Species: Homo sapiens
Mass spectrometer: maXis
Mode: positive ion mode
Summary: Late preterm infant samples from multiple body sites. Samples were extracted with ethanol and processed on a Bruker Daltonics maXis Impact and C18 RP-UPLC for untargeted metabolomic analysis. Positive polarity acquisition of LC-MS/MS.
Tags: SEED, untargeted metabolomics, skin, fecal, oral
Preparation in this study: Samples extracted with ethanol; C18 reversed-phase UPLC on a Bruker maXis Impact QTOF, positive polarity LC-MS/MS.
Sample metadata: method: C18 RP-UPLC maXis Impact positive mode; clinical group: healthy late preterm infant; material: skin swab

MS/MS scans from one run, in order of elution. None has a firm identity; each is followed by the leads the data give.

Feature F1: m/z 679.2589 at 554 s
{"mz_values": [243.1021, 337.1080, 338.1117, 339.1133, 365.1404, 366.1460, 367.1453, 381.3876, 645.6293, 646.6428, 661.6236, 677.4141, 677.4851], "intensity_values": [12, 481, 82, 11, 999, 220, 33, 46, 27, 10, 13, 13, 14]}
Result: Candidate ion formulas, none certain: C33H43O15+ 0.46; C31H44NaO15+ 0.18.

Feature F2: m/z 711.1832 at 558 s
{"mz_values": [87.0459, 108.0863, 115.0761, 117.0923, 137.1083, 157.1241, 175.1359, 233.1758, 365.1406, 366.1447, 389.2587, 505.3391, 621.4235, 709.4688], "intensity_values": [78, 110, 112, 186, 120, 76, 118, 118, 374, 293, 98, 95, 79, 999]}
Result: By mass alone: 137.1083 C8H13N2+, 87.0459 C4H7O2+.

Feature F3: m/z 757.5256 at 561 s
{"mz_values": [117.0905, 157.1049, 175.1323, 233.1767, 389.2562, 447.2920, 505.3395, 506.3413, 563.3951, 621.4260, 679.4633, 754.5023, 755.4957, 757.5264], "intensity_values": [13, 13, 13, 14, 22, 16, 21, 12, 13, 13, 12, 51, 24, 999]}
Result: Tentative composition C42H75N2NaO6P+. This ion alone may not settle the call.

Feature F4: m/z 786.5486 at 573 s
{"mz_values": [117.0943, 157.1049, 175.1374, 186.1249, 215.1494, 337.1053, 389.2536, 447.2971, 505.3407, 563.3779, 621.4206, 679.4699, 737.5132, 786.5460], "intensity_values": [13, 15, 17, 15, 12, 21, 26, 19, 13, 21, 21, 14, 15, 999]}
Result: Tentative composition C44H78NNaO7P+. This ion alone may not settle the call.

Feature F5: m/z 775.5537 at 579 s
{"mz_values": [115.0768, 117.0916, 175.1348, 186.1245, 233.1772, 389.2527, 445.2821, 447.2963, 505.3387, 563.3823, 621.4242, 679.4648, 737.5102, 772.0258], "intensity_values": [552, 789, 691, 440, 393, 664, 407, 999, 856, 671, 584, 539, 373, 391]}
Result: No confident match or formula.

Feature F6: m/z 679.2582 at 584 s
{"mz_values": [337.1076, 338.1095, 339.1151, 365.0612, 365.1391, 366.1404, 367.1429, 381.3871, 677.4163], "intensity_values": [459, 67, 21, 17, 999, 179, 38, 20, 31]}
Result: Candidate ion formulas, none certain: C33H43O15+ 0.27.

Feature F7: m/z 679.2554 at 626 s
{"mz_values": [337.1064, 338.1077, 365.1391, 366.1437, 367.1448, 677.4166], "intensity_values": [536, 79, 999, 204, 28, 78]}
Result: Candidate ion formulas, none certain: C40H39O10+ 0.13.

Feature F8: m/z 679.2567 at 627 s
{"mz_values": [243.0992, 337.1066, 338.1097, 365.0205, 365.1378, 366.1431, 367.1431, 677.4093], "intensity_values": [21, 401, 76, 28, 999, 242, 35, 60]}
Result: Candidate ion formulas, none certain: C33H43O15+ 0.28; C31H44NaO15+ 0.10.
